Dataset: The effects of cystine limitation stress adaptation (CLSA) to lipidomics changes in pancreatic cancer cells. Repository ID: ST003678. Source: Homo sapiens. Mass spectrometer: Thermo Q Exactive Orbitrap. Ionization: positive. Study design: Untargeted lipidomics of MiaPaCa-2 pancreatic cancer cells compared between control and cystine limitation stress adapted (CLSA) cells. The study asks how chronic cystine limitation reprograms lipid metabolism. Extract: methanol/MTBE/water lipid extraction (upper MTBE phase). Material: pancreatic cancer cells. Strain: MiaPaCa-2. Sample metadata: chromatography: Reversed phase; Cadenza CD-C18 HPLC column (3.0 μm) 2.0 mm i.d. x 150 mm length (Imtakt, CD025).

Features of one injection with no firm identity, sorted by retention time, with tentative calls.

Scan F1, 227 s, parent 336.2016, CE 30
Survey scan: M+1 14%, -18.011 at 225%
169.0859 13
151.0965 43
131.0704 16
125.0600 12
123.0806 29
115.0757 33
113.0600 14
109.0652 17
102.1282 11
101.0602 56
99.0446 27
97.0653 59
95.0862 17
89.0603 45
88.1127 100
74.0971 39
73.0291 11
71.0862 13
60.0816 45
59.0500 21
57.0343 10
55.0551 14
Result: Best ion formula, uncertain: C15H30NO7+. (p = 0.69).
Fragment ions: 55.0551 C4H7+; 57.0343 C3H5O+; 59.0500 C3H7O+; 71.0862 C5H11+; 73.0291 C3H5O2+; 89.0603 C4H9O2+; 95.0862 C7H11+; 97.0653 C6H9O+; 99.0446 C5H7O2+; 101.0602 C5H9O2+; 109.0652 C7H9O+; 113.0600 C6H9O2+; 115.0757 C6H11O2+; 123.0806 C8H11O+; 125.0600 C7H9O2+; 131.0704 C6H11O3+; 151.0965 C6H15O4+; 169.0859 C9H13O3+

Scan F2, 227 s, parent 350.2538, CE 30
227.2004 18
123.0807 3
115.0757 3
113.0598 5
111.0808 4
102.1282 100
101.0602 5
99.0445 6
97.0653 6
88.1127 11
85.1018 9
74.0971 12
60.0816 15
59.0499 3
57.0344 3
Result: Best ion formula, uncertain: C17H36NO6+. (p = 0.73) The spectrum may be mixed.
Fragment ions: 85.1018 C6H13+; 97.0653 C6H9O+; 99.0445 C5H7O2+; 101.0602 C5H9O2+; 111.0808 C7H11O+; 113.0598 C6H9O2+; 227.2004 C14H27O2+

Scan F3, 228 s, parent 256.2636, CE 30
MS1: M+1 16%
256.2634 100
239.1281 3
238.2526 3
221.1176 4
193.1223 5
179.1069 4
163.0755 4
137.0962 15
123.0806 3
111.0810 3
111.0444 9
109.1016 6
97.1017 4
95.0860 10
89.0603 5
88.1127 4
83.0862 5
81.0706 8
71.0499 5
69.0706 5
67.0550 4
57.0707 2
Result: Composition C16H34NO+; not identified further. (p = 0.99).
Fragment ions: 57.0707 C4H9+; 67.0550 C5H7+; 69.0706 C5H9+; 71.0499 C4H7O+; 81.0706 C6H9+; 83.0862 C6H11+; 95.0860 C7H11+; 97.1017 C7H13+; 109.1016 C8H13+; 111.0810 C7H11O+; 238.2526 C16H32N+; 256.2634 C16H34NO+ (precursor)

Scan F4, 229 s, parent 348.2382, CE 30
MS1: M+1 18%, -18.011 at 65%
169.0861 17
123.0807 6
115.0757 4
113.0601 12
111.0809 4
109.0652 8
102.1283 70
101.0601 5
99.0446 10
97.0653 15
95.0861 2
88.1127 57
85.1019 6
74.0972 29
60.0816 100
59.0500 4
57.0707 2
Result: Best ion formula, uncertain: C17H34NO6+. (p = 0.85).
Fragment ions: 59.0500 C3H7O+; 85.1019 C6H13+; 97.0653 C6H9O+; 99.0446 C5H7O2+; 101.0601 C5H9O2+; 109.0652 C7H9O+; 113.0601 C6H9O2+; 123.0807 C8H11O+; 169.0861 C9H13O3+

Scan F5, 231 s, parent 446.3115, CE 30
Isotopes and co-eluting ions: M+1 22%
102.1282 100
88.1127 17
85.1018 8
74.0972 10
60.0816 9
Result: Formula candidates: C23H44NO7+ (score 0.88, explains 89%). If C23H44NO7+: fragments: 102.1282 C6H16N+, 88.1127 C5H14N+, 85.1018 C6H13+, 74.0972 C4H12N+, 60.0816 C3H10N+.

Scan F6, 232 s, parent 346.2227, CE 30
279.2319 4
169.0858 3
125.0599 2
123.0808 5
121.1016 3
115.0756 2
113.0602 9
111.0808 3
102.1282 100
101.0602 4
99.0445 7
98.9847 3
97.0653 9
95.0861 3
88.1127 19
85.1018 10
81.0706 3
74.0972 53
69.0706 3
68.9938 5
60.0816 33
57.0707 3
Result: Best ion formula, uncertain: C17H32NO6+. (p = 0.89) The spectrum may be mixed.
Fragment ions: 85.1018 C6H13+; 97.0653 C6H9O+; 99.0445 C5H7O2+; 113.0602 C6H9O2+; 123.0808 C8H11O+

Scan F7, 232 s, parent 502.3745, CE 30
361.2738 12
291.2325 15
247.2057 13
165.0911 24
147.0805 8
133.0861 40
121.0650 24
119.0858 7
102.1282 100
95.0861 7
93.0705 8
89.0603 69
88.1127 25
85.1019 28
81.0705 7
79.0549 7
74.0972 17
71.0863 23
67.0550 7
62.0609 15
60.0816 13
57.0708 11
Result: Best ion formula, uncertain: C27H52NO7+. Likely class: Phenol ethers. (p = 0.74) The spectrum may be mixed.
Fragment ions: 57.0708 C4H9+; 67.0550 C5H7+; 71.0863 C5H11+; 79.0549 C6H7+; 81.0705 C6H9+; 85.1019 C6H13+; 93.0705 C7H9+; 95.0861 C7H11+; 119.0858 C9H11+; 121.0650 C8H9O+; 147.0805 C10H11O+; 165.0911 C10H13O2+; 247.2057 C17H27O+

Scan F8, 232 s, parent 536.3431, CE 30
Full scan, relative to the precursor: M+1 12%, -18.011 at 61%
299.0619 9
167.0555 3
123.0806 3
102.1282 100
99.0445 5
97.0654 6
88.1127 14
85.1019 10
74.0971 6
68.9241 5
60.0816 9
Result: Formula candidates: C26H50NO10+ (score 0.84, explains 71%). If C26H50NO10+: fragments: 99.0445 C5H7O2+, 97.0654 C6H9O+, 85.1019 C6H13+.

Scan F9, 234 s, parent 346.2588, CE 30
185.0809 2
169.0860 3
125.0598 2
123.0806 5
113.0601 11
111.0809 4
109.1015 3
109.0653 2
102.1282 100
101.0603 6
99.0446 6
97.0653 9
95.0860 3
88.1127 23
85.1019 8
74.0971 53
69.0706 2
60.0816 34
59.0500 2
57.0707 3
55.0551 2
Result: Best ion formula, uncertain: C18H36NO5+. (p = 0.80) The spectrum may be mixed.
Fragment ions: 60.0816 C3H10N+; 74.0971 C4H12N+; 85.1019 C6H13+; 88.1127 C5H14N+; 97.0653 C6H9O+; 99.0446 C5H7O2+; 101.0603 C5H9O2+; 102.1282 C6H16N+; 113.0601 C6H9O2+; 123.0806 C8H11O+

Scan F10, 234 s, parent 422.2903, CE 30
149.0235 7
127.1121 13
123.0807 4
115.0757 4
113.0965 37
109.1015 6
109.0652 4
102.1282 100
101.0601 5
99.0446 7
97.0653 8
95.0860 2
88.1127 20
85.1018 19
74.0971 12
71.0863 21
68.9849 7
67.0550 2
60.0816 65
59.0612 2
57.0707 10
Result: Formula candidates: C24H40NO5+ (score 0.90, explains 90%). If C24H40NO5+: fragment formulas: 149.0235 C8H5O3+, 127.1121 C8H15O+, 113.0965 C7H13O+, 109.1015 C8H13+, 109.0652 C7H9O+, 101.0601 C5H9O2+, 99.0446 C5H7O2+, 97.0653 C6H9O+, 85.1018 C6H13+, 71.0863 C5H11+, 57.0707 C4H9+. The spectrum may be mixed.

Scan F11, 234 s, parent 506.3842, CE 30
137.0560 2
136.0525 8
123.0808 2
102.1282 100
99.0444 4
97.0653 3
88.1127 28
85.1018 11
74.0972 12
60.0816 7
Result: Best ion formula, uncertain: C30H52NO5+. (p = 0.59) The spectrum may be mixed.
Fragment ions: 60.0816 C3H10N+; 74.0972 C4H12N+; 85.1018 C6H13+; 88.1127 C5H14N+; 102.1282 C6H16N+

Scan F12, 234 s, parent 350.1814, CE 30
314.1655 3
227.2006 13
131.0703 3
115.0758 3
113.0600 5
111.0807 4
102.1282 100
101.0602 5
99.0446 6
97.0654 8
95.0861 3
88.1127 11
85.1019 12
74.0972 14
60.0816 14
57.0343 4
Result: Formula candidates: C15H28NO8+ (score 0.79, explains 87%). If C15H28NO8+: fragments: 113.0600 C6H9O2+, 101.0602 C5H9O2+, 99.0446 C5H7O2+, 97.0654 C6H9O+, 85.1019 C6H13+. The spectrum may be mixed.

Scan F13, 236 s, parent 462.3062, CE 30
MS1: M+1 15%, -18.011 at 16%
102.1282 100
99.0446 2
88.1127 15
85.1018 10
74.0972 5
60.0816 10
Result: Fragments with one fitting formula: 102.1282 C6H16N+, 88.1127 C5H14N+, 85.1018 C6H13+, 74.0972 C4H12N+. Formula candidates: C23H44NO8+ (score 0.85, explains 88%).

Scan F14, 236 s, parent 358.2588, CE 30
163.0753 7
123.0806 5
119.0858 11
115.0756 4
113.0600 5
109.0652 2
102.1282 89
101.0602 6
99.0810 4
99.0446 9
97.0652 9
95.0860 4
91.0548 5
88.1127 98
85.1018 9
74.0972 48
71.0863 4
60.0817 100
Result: Best ion formula, uncertain: C19H36NO5+. (p = 0.79) The spectrum may be mixed.
Fragment ions: 60.0817 C3H10N+; 74.0972 C4H12N+; 85.1018 C6H13+; 88.1127 C5H14N+; 91.0548 C7H7+; 97.0652 C6H9O+; 99.0446 C5H7O2+; 101.0602 C5H9O2+; 102.1282 C6H16N+; 113.0600 C6H9O2+; 119.0858 C9H11+; 123.0806 C8H11O+; 163.0753 C10H11O2+

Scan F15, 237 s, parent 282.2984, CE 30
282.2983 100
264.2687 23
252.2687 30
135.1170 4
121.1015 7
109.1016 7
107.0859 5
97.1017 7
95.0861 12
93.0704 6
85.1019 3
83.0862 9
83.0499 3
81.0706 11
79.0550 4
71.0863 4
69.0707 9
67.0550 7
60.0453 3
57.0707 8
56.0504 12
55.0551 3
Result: Fragments with one fitting formula: 81.0706 C6H9+, 79.0550 C6H7+, 71.0863 C5H11+, 69.0707 C5H9+, 67.0550 C5H7+, 55.0551 C4H7+. The spectrum may be mixed.

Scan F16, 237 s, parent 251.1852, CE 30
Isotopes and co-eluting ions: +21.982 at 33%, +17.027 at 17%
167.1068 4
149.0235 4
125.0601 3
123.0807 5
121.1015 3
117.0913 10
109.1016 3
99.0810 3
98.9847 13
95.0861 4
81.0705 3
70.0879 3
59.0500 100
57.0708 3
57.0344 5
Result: Tentatively Tetrapropylene glycol, CC(O)COC(C)COC(C)COC(C)CO or a related isomer (C12H26O5, [M+H]+). Likely class: Organooxygen compounds. (p = 0.51).
Possible structures for C12H26O5 [M+H]+ (probability): 0.32 Tetrapropylene glycol, CC(O)COC(C)COC(C)COC(C)CO; 0.07 CC(O)COCC(C)OC(C)COCC(C)O; 0.06 1-[2-[2-(2-hydroxypropoxy)propoxy]propoxy]propan-2-ol, CC(O)COCC(C)OCC(C)OCC(C)O; 0.04 3-[3-[3-(3-hydroxypropoxy)propoxy]propoxy]propan-1-ol, OCCCOCCCOCCCOCCCO; 0.51 something else
Fragment ions: 57.0344 C3H5O+; 59.0500 C3H7O+; 95.0861 C7H11+; 117.0913 C6H13O2+; 123.0807 C8H11O+; 167.1068 C10H15O2+

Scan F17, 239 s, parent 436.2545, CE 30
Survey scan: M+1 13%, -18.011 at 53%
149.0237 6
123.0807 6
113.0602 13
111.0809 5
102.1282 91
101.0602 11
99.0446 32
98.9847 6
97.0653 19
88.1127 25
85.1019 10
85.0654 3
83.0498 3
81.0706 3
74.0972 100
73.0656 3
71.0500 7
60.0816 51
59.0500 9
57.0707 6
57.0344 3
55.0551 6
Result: Best ion formula, uncertain: C20H38NO9+. The call may need more than this one scan. (p = 0.66).
Fragment ions: 55.0551 C4H7+; 57.0707 C4H9+; 59.0500 C3H7O+; 71.0500 C4H7O+; 85.1019 C6H13+; 97.0653 C6H9O+; 99.0446 C5H7O2+; 101.0602 C5H9O2+; 111.0809 C7H11O+; 113.0602 C6H9O2+; 123.0807 C8H11O+; 149.0237 C8H5O3+

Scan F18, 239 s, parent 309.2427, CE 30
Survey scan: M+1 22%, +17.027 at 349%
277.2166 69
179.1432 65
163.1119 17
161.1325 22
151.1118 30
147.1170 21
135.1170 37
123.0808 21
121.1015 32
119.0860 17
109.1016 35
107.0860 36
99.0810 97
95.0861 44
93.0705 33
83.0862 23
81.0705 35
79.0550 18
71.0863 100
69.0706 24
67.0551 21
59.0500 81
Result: A weak lead: FA 18:3;O methyl ester, C19H32O3, [M+H]+. (p = 0.63).
Fragment ions: 59.0500 C3H7O+; 67.0551 C5H7+; 69.0706 C5H9+; 71.0863 C5H11+; 79.0550 C6H7+; 81.0705 C6H9+; 83.0862 C6H11+; 93.0705 C7H9+; 95.0861 C7H11+; 99.0810 C6H11O+; 107.0860 C8H11+; 109.1016 C8H13+; 119.0860 C9H11+; 121.1015 C9H13+; 123.0808 C8H11O+; 135.1170 C10H15+; 147.1170 C11H15+; 151.1118 C10H15O+; 161.1325 C12H17+; 163.1119 C11H15O+; 179.1432 C12H19O+; 277.2166 C18H29O2+

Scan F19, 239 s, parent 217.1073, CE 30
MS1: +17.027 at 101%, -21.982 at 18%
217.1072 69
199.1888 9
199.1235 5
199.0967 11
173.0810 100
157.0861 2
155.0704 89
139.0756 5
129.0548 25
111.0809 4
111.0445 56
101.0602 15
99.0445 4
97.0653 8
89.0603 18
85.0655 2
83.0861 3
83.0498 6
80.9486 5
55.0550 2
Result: Tentatively Lactone G (AA-DEG), O=C1CCCCC(=O)OCCOCCO1 or a related isomer (C10H16O5, [M+H]+). (p = 0.61).
Possible structures for C10H16O5 [M+H]+ (probability): 0.30 Lactone G (AA-DEG), O=C1CCCCC(=O)OCCOCCO1; 0.70 something else
Fragment ions: 83.0498 C5H7O+; 89.0603 C4H9O2+; 97.0653 C6H9O+; 99.0445 C5H7O2+; 101.0602 C5H9O2+; 111.0445 C6H7O2+; 111.0809 C7H11O+; 129.0548 C6H9O3+; 139.0756 C8H11O2+; 155.0704 C8H11O3+; 173.0810 C8H13O4+; 199.0967 C10H15O4+; 217.1072 C10H17O5+ (precursor)

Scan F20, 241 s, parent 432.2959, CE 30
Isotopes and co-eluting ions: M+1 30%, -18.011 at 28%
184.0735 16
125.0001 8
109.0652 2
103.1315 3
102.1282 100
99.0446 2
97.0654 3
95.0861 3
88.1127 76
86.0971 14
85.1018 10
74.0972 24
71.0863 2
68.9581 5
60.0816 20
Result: Best ion formula, uncertain: C22H42NO7+. (p = 0.50).
Fragment ions: 85.1018 C6H13+; 184.0735 C9H12O4+•

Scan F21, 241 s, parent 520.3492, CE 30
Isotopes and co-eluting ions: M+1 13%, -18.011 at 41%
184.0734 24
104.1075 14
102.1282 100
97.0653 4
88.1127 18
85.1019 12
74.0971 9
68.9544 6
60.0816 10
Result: Formula candidates: C26H50NO9+ (score 0.51, explains 85%). If C26H50NO9+: fragments: 104.1075 C5H14NO+, 102.1282 C6H16N+, 97.0653 C6H9O+, 88.1127 C5H14N+, 85.1019 C6H13+, 74.0971 C4H12N+, 60.0816 C3H10N+.

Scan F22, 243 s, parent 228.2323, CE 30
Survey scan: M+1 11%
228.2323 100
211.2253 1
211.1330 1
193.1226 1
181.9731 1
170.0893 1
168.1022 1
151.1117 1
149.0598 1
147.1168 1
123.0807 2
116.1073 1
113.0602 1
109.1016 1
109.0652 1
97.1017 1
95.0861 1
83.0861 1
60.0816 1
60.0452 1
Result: Best ion formula, uncertain: C14H30NO+.
